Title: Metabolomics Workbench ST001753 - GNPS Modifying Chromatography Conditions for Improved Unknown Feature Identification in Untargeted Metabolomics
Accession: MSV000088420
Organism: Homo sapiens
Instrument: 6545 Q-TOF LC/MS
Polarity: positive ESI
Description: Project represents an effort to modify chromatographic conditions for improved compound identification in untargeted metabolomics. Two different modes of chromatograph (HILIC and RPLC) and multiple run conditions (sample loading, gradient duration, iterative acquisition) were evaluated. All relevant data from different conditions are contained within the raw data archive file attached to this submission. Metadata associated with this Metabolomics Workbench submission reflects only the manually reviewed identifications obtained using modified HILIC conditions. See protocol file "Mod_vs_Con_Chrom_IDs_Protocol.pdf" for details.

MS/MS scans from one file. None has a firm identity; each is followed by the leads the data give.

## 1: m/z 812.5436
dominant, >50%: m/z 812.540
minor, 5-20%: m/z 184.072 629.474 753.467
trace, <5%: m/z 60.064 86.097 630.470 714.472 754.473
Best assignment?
A weak lead: PC 34:2;O2, C42H80NO10P, [M+Na]+. (p = 0.61).
Peak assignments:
- m/z 812.540 precursor
- m/z 753.467 C39H71NaO10P+ loss of C3H9N
- m/z 184.072 C9H12O4+•
- m/z 86.097 C5H12N+

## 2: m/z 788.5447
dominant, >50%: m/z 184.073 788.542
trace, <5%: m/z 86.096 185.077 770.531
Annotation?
Likely the lipid PS 36:2 (C42H78NO10P, [M+H]+). (p = 0.84).
Peak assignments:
- m/z 788.542 precursor
- m/z 770.531 C42H77NO9P+ loss of H2O
- m/z 184.073 C5H15NO4P+

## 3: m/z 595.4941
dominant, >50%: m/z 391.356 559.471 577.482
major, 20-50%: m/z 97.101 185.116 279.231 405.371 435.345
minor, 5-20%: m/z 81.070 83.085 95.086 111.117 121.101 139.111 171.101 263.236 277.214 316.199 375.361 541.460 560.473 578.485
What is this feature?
C36H67O6+; most likely C36H66O6 as [M+H]+. No structure assigned. (p = 0.83).
Peak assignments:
- m/z 577.482 C36H65O5+ loss of H2O
- m/z 559.471 C36H63O4+ loss of 2 H2O
- m/z 541.460 C36H61O3+ loss of 3 H2O
- m/z 435.345 C27H47O4+
- m/z 405.371 C27H49O2+
- m/z 391.356 C26H47O2+
- m/z 375.361 C26H47O+
- m/z 279.231 C18H31O2+
- m/z 263.236 C18H31O+
- m/z 185.116 C10H17O3+
- m/z 171.101 C9H15O3+
- m/z 139.111 C9H15O+
- m/z 121.101 C9H13+
- m/z 111.117 C8H15+
- m/z 97.101 C7H13+
- m/z 95.086 C7H11+
- m/z 83.085 C6H11+
- m/z 81.070 C6H9+

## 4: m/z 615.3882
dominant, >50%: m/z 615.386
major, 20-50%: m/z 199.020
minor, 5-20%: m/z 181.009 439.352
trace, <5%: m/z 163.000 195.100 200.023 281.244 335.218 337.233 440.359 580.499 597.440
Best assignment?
Best ion formula, uncertain: C34H56NaO8+. (p = 0.69).
Peak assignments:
- m/z 615.386 precursor
- m/z 439.352 C28H48NaO2+
- m/z 337.233 C18H34NaO4+
- m/z 199.020 C6H8NaO6+
- m/z 181.009 C6H6NaO5+

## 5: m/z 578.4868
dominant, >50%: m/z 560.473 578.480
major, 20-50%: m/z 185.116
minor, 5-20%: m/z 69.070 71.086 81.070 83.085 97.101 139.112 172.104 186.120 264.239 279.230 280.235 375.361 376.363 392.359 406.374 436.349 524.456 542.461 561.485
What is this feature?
Mass differences fit 3 H2O to 524.456. Small ions: 97.101 C7H13+, 83.085 C6H11+, 81.070 C6H9+, 71.086 C5H11+, 69.070 C5H9+.

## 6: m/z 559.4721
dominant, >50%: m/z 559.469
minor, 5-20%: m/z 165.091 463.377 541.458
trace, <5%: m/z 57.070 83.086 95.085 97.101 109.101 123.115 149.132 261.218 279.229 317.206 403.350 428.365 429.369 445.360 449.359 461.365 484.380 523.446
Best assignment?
Best ion formula, uncertain: C36H63O4+. (p = 0.80).
Peak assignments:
- m/z 559.469 precursor
- m/z 541.458 C36H61O3+ loss of H2O
- m/z 463.377 C29H51O4+ loss of C7H12
- m/z 428.365 C29H48O2+•
- m/z 165.091 C10H13O2+
- m/z 149.132 C11H17+
- m/z 109.101 C8H13+
- m/z 97.101 C7H13+
- m/z 95.085 C7H11+
- m/z 83.086 C6H11+
- m/z 57.070 C4H9+

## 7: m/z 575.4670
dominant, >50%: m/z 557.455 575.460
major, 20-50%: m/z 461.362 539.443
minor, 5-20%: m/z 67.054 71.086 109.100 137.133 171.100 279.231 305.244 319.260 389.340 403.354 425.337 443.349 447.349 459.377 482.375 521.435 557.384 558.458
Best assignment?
Mass differences fit H2O to 557.455, 2 H2O to 539.443, 3 H2O to 521.435. Small ions: 109.100 C8H13+, 67.054 C5H7+.

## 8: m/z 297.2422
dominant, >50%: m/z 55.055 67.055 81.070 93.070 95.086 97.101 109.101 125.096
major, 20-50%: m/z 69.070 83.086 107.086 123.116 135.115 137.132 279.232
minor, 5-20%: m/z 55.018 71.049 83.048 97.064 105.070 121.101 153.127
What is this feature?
A weak lead: FA 18:1;O2, C18H34O4, [M+H-H2O]+. (p = 0.53).
Peak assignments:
- m/z 279.232 C18H31O2+ loss of H2O
- m/z 153.127 C10H17O+
- m/z 137.132 C10H17+
- m/z 125.096 C8H13O+
- m/z 123.116 C9H15+
- m/z 121.101 C9H13+
- m/z 109.101 C8H13+
- m/z 107.086 C8H11+
- m/z 105.070 C8H9+
- m/z 97.101 C7H13+
- m/z 97.064 C6H9O+
- m/z 95.086 C7H11+
- m/z 93.070 C7H9+
- m/z 83.086 C6H11+
- m/z 83.048 C5H7O+
- m/z 81.070 C6H9+
- m/z 71.049 C4H7O+
- m/z 69.070 C5H9+
- m/z 67.055 C5H7+
- m/z 55.055 C4H7+
- m/z 55.018 C3H3O+

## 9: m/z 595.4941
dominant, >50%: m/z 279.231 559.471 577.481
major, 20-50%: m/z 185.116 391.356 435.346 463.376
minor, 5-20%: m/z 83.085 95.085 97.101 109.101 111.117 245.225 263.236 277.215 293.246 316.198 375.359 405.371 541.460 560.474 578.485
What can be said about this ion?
Best ion formula, uncertain: C36H67O6+. (p = 0.88).
Peak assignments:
- m/z 577.481 C36H65O5+ loss of H2O
- m/z 559.471 C36H63O4+ loss of 2 H2O
- m/z 541.460 C36H61O3+ loss of 3 H2O
- m/z 463.376 C29H51O4+
- m/z 435.346 C27H47O4+
- m/z 405.371 C27H49O2+
- m/z 391.356 C26H47O2+
- m/z 293.246 C19H33O2+
- m/z 279.231 C18H31O2+
- m/z 277.215 C18H29O2+
- m/z 263.236 C18H31O+
- m/z 245.225 C18H29+
- m/z 185.116 C10H17O3+
- m/z 111.117 C8H15+
- m/z 109.101 C8H13+
- m/z 97.101 C7H13+
- m/z 95.085 C7H11+
- m/z 83.085 C6H11+

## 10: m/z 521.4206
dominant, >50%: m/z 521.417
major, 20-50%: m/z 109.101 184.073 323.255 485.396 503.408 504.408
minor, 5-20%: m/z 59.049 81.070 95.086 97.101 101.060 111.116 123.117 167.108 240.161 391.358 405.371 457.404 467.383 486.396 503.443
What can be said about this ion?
Mass differences fit H2O to 503.408, CH2O2 + H2O to 457.404. Tentative formulas, best first: C32H57O5+ (score 0.93, explains 57%). If C32H57O5+: fragments: 503.408 C32H55O4+, 485.396 C32H53O3+, 457.404 C31H53O2+, 405.371 C27H49O2+, 123.117 C9H15+, 111.116 C8H15+, 109.101 C8H13+, 101.060 C5H9O2+, 97.101 C7H13+, 95.086 C7H11+, 81.070 C6H9+, 59.049 C3H7O+.

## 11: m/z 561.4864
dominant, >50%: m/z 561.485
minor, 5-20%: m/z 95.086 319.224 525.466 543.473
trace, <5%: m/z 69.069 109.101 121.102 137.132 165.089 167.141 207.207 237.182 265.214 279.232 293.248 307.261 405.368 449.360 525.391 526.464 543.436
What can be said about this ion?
Mass differences fit H2O to 543.473. Small ions: 137.132 C10H17+, 121.102 C9H13+, 109.101 C8H13+, 95.086 C7H11+, 69.069 C5H9+.

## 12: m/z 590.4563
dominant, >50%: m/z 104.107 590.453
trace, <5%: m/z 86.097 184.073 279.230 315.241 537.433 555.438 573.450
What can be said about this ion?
A weak lead: LPC O-24:2, C32H64NO6P, [M+H]+. (p = 0.66).
Peak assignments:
- m/z 590.453 precursor
- m/z 184.073 C5H15NO4P+
- m/z 104.107 C5H14NO+

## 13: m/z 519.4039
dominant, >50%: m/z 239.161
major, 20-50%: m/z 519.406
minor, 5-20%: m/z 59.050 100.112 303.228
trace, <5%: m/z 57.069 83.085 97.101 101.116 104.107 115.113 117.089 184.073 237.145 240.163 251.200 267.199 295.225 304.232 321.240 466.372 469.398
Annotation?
Small ions: 100.112 C6H14N+, 59.050 C3H7O+.

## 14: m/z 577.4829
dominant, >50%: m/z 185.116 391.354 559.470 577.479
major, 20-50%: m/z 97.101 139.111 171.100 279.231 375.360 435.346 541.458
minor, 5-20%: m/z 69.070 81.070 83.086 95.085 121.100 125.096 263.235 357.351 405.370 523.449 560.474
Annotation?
Best ion formula, uncertain: C36H65O5+. (p = 0.71).
Peak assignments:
- m/z 577.479 precursor
- m/z 559.470 C36H63O4+ loss of H2O
- m/z 541.458 C36H61O3+ loss of 2 H2O
- m/z 523.449 C36H59O2+ loss of 3 H2O
- m/z 435.346 C27H47O4+
- m/z 375.360 C26H47O+
- m/z 357.351 C26H45+
- m/z 279.231 C18H31O2+
- m/z 185.116 C10H17O3+
- m/z 171.100 C9H15O3+
- m/z 139.111 C9H15O+
- m/z 125.096 C8H13O+
- m/z 121.100 C9H13+
- m/z 97.101 C7H13+
- m/z 95.085 C7H11+
- m/z 83.086 C6H11+
- m/z 81.070 C6H9+
- m/z 69.070 C5H9+

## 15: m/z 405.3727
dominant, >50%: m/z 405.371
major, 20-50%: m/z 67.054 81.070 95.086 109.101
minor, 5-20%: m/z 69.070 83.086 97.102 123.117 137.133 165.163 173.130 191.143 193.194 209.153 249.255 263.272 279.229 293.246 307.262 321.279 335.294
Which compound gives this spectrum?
C27H49O2+; most likely C27H48O2 as [M+H]+. No structure assigned. Class: Fatty Acyls. (p = 0.88).
Peak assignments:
- m/z 405.371 precursor
- m/z 335.294 C22H39O2+ loss of C5H10
- m/z 321.279 C21H37O2+ loss of C6H12
- m/z 307.262 C20H35O2+ loss of C7H14
- m/z 293.246 C19H33O2+
- m/z 263.272 C19H35+
- m/z 209.153 C13H21O2+
- m/z 193.194 C14H25+
- m/z 191.143 C13H19O+
- m/z 165.163 C12H21+
- m/z 123.117 C9H15+
- m/z 109.101 C8H13+
- m/z 97.102 C7H13+
- m/z 95.086 C7H11+
- m/z 83.086 C6H11+
- m/z 81.070 C6H9+
- m/z 69.070 C5H9+
- m/z 67.054 C5H7+

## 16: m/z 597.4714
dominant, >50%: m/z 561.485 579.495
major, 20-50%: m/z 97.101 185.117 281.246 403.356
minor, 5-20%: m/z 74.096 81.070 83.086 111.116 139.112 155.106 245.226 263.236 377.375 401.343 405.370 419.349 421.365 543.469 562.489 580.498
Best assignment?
Small ions: 139.112 C9H15O+, 111.116 C8H15+, 97.101 C7H13+, 83.086 C6H11+, 81.070 C6H9+, 74.096 C4H12N+.

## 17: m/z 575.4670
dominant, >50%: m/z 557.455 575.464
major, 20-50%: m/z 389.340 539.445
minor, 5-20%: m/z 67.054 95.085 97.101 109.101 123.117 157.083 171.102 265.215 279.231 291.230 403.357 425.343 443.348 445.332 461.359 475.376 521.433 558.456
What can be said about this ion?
A weak lead: FA 36:5;O3, C36H62O5, [M+H]+. (p = 0.51).
Peak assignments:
- m/z 575.464 precursor
- m/z 557.455 C36H61O4+ loss of H2O
- m/z 539.445 C36H59O3+ loss of 2 H2O
- m/z 521.433 C36H57O2+ loss of 3 H2O
- m/z 475.376 C30H51O4+
- m/z 461.359 C29H49O4+
- m/z 403.357 C27H47O2+
- m/z 389.340 C26H45O2+
- m/z 291.230 C19H31O2+
- m/z 279.231 C18H31O2+
- m/z 265.215 C17H29O2+
- m/z 171.102 C9H15O3+
- m/z 123.117 C9H15+
- m/z 109.101 C8H13+
- m/z 97.101 C7H13+
- m/z 95.085 C7H11+
- m/z 67.054 C5H7+

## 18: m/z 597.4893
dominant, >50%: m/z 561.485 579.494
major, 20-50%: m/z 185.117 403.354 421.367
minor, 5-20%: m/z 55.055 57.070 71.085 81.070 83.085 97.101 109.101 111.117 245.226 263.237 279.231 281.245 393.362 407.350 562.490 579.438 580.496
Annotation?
Small ions: 111.117 C8H15+, 109.101 C8H13+, 97.101 C7H13+, 83.085 C6H11+, 81.070 C6H9+, 71.085 C5H11+, 57.070 C4H9+.

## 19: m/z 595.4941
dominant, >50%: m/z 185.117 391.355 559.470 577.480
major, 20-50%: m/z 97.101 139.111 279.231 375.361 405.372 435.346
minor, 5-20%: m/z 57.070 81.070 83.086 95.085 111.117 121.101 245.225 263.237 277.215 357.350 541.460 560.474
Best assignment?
C36H67O6+; most likely C36H66O6 as [M+H]+. No structure assigned. (p = 0.71).
Peak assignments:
- m/z 577.480 C36H65O5+ loss of H2O
- m/z 559.470 C36H63O4+ loss of 2 H2O
- m/z 541.460 C36H61O3+ loss of 3 H2O
- m/z 435.346 C27H47O4+
- m/z 405.372 C27H49O2+
- m/z 391.355 C26H47O2+
- m/z 375.361 C26H47O+
- m/z 357.350 C26H45+
- m/z 279.231 C18H31O2+
- m/z 277.215 C18H29O2+
- m/z 263.237 C18H31O+
- m/z 185.117 C10H17O3+
- m/z 139.111 C9H15O+
- m/z 121.101 C9H13+
- m/z 111.117 C8H15+
- m/z 97.101 C7H13+
- m/z 95.085 C7H11+
- m/z 83.086 C6H11+
- m/z 81.070 C6H9+
- m/z 57.070 C4H9+
Ranked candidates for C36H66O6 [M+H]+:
- CCCCCCC1C=CC(CCCCCCCC(=O)O)C(C(O)C(O)CCCCCCCC(=O)O)C1CCCCCC (in silico) 0.10
- CCCCCCC(O)CC=CCCCCCCC(C(=O)O)C(=CCCCCCCCCO)CCCCCCCC(=O)O 0.05
- CCCCCCC(O)CC=CCCCCCCC(C(=O)O)C(=CCC(O)CCCCCC)CCCCCCCC(=O)O 0.04
- none of these 0.81

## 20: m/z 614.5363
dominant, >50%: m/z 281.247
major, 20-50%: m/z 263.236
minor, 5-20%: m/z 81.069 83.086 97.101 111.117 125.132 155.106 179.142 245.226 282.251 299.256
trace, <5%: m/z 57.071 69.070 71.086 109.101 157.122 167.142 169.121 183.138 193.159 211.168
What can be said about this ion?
Tentative formulas, best first: C36H72NO6+ (score 0.75, explains 90%). Top candidate: [M+NH4]+ of C36H68O6. If C36H72NO6+: main product ions: 299.256 C18H35O3+, 281.247 C18H33O2+, 263.236 C18H31O+, 245.226 C18H29+, 193.159 C13H21O+, 183.138 C11H19O2+, 179.142 C12H19O+, 155.106 C9H15O2+, 125.132 C9H17+, 111.117 C8H15+, 109.101 C8H13+, 97.101 C7H13+, 83.086 C6H11+, 81.069 C6H9+, 57.071 C4H9+.

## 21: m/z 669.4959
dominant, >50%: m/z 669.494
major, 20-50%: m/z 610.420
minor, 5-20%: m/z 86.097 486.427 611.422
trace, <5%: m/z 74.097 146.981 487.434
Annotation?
A weak lead: SM 30:1;O2, C35H71N2O6P, [M+Na]+. (p = 0.51).
Peak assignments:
- m/z 669.494 precursor
- m/z 610.420 C32H62NNaO6P+ loss of C3H9N
- m/z 486.427 C30H57NNaO2+
- m/z 146.981 C2H5NaO4P+
- m/z 86.097 C5H12N+

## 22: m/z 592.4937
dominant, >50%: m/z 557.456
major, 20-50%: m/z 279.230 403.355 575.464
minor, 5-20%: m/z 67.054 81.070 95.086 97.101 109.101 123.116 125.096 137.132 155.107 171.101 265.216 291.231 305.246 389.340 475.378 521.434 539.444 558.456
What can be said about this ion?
Mass differences fit NH3 to 575.464, H2O + NH3 to 557.456. Small ions: 171.101 C9H15O3+, 155.107 C9H15O2+, 137.132 C10H17+, 125.096 C8H13O+, 123.116 C9H15+, 109.101 C8H13+, 97.101 C7H13+, 95.086 C7H11+, 81.070 C6H9+, 67.054 C5H7+.
